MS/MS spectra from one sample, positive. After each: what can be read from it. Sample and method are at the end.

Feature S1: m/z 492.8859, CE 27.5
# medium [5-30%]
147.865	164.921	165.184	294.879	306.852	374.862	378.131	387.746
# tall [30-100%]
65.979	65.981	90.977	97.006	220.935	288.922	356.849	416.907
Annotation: Likely inorganic or metal-containing ion. Estimated probability 0.80. RT 2048 s.

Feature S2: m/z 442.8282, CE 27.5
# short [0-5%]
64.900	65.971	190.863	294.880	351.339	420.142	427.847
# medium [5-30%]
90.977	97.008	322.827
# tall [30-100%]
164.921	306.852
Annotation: Likely inorganic or metal-containing ion. Estimated probability 0.80. RT 2048 s.

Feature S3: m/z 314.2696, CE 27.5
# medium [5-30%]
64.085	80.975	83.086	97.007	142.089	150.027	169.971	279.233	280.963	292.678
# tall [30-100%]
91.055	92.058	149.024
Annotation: Best ion formula, uncertain: C18H36NO3+. A better scan would help confirm this. The spectrum may be mixed. RT 2048 s.

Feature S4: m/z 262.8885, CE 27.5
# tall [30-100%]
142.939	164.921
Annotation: Likely inorganic or metal-containing ion. Estimated probability 0.80. RT 2049 s.

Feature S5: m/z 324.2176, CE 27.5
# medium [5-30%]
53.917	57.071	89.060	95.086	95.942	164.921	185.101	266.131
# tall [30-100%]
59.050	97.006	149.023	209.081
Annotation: Assigned ions: 209.081 C11H13O4+, 149.023 C8H5O3+, 59.050 C3H7O+. C18H30NO4+; most likely C18H26O4 as [M+NH4]+. No structure assigned. Class: Benzene and substituted derivatives. Estimated probability 0.70. RT 2049 s.
Ranked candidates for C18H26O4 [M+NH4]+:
  2-O-heptyl 1-O-propyl benzene-1,2-dicarboxylate, CCCCCCCOC(=O)c1ccccc1C(=O)OCCC 0.16
  CCCOC(=O)c1ccccc1C(=O)OC(C(C)C)C(C)C 0.06
  4-O-heptyl 1-O-propyl benzene-1,4-dicarboxylate, CCCCCCCOC(=O)c1ccc(C(=O)OCCC)cc1 0.05
  3-O-heptyl 1-O-propyl benzene-1,3-dicarboxylate, CCCCCCCOC(=O)c1cccc(C(=O)OCCC)c1 0.03
  not listed 0.70

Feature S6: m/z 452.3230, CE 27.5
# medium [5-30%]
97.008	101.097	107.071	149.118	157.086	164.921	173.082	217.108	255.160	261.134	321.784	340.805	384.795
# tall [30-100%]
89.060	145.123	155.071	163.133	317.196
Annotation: Assigned ions: 217.108 C10H17O5+, 163.133 C8H19O3+, 157.086 C8H13O3+, 155.071 C8H11O3+, 145.123 C8H17O2+, 89.060 C4H9O2+. Tentatively Bis[2-(2-butoxyethoxy)ethyl] hexandioate, CCCCOCCOCCOC(=O)CCCCC(=O)OCCOCCOCCCC (C22H42O8, [M+NH4]+). Estimated probability 0.69. RT 2049 s.
Ranked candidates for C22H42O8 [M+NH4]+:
  Bis[2-(2-butoxyethoxy)ethyl] hexandioate, CCCCOCCOCCOC(=O)CCCCC(=O)OCCOCCOCCCC 0.69
  not listed 0.31

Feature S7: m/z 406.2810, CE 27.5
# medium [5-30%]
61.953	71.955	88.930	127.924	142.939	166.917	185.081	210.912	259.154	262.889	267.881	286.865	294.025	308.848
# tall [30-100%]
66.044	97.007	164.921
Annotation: Best ion formula, uncertain: C20H40NO7+. The call may need more than this one scan. Some main peaks are unassigned, so the spectrum may be mixed. RT 2050 s.

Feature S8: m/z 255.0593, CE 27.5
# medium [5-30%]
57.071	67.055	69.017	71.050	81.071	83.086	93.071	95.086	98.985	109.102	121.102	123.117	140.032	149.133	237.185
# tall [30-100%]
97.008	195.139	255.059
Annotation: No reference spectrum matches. Formula: undetermined. RT 2050 s.

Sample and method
Species: Homo sapiens
MS platform: Thermo Q Exactive Orbitrap
This injection: strain: TERT-hWA; material: Adipocyte spheroids; extract: ACN phase; time: day 19; method: ACN phase; reversed phase C18; positive mode; treatment: adipogenic differentiation cocktail
Title: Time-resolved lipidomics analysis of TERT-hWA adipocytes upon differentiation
